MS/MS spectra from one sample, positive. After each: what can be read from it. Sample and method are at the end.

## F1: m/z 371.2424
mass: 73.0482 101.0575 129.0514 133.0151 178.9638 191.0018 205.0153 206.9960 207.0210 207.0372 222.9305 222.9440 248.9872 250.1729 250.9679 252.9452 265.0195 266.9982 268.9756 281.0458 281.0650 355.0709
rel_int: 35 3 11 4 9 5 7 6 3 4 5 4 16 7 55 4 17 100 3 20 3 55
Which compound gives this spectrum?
Reads as siloxane background ion. Observed at 28.3 min.

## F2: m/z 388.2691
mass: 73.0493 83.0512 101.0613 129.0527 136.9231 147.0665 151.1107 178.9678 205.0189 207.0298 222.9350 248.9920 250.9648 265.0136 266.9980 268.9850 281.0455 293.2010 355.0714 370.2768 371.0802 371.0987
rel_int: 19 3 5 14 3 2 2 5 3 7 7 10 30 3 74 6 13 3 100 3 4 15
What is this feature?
Reads as siloxane background ion. Observed at 28.4 min.

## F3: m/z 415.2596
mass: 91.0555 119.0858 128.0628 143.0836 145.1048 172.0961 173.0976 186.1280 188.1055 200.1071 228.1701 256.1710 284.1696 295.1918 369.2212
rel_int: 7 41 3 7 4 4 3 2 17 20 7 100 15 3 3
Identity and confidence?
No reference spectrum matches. No formula scored well. Small ions: 119.0858 C9H11+, 91.0555 C7H7+. Observed at 28.5 min.

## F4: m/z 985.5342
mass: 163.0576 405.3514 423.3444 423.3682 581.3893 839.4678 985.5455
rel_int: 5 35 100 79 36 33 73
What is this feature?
Ion C50H81O19+, likely [M+H]+ of C50H80O19; structure open. Observed at 28.5 min.
Structure candidates for C50H80O19 [M+H]+, most likely first: CC(=O)OC1CC(C)(C)CC2C3=CCC4C5(C)CCC(OC6OC(C(=O)O)C(O)C(O)C6OC6OC(CO)C(O)C(O)C6OC6OC(C)C(O)C(O)C6O)C(C)(CO)C5CCC4(C)C3(C)CCC12C: 0.39; none of these: 0.61

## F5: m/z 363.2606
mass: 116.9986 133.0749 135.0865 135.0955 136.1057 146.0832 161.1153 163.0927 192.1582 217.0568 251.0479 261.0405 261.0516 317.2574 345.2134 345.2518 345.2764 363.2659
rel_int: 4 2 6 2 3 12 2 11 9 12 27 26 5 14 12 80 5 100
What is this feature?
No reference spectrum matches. No formula scored well. Mass differences fit H2O to 345.2518, CH2O2 to 317.2574. Observed at 28.5 min.

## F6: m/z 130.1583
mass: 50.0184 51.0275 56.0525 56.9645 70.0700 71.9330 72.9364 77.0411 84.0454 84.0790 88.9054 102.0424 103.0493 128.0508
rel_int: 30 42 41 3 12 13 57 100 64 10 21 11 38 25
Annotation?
Ion formula probably C8H20N+. This spectrum alone may not be enough to confirm it. Much of the strong signal is not assigned to this ion. Observed at 28.6 min.

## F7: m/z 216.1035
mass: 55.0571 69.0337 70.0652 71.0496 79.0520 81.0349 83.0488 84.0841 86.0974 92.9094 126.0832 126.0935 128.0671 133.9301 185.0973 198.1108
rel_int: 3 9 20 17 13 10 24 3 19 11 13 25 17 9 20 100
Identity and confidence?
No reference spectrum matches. No formula scored well. Small ions: 70.0652 C4H8N+. Possible markers: 70.0652 (proline immonium). Observed at 28.6 min.

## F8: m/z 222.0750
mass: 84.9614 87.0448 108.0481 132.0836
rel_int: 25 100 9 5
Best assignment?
Ion formula probably C11H12NO4+. Observed at 28.6 min.

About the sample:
Source given for the study: vinegar
Instrument: Agilent 5977B,  TripleTOF5600
Material: commercial vinegar
Data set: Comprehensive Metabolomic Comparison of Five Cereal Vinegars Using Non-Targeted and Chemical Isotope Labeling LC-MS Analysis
